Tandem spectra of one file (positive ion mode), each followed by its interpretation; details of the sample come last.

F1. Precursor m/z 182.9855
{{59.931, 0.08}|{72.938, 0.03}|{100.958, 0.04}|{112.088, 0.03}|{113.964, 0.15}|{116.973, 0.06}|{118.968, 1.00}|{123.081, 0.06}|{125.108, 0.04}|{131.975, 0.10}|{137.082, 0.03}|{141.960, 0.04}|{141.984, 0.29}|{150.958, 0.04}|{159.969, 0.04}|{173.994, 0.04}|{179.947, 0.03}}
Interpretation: Likely inorganic or metal-containing ion. RT = 4.3 min

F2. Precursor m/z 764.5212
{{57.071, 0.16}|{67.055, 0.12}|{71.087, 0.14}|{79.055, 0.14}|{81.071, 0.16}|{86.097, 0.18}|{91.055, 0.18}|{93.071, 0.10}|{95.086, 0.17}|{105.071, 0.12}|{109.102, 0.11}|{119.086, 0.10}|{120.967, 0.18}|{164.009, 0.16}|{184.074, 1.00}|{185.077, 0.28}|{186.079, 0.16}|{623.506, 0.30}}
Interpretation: Ion formula probably C41H76NNaO8P+. RT = 5.8 min.
Peak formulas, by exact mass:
57.071 C4H9+
67.055 C5H7+
71.087 C5H11+
79.055 C6H7+
81.071 C6H9+
86.097 C5H12N+
91.055 C7H7+
93.071 C7H9+
95.086 C7H11+
105.071 C8H9+
109.102 C8H13+
119.086 C9H11+
164.009 C2H8NNaO4P+

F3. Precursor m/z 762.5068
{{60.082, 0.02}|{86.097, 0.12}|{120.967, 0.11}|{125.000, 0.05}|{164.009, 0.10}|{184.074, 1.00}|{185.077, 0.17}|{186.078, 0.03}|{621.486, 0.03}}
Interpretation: Ion formula probably C41H74NNaO8P+. RT = 5.8 min.
Peak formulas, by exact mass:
86.097 C5H12N+
164.009 C2H8NNaO4P+

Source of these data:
Acquired on: Q Exactive
Study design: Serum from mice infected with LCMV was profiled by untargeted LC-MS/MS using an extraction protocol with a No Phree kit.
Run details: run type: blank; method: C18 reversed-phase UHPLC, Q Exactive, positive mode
Project: Lab Serum Samples - No Phree Kit 020520
MassIVE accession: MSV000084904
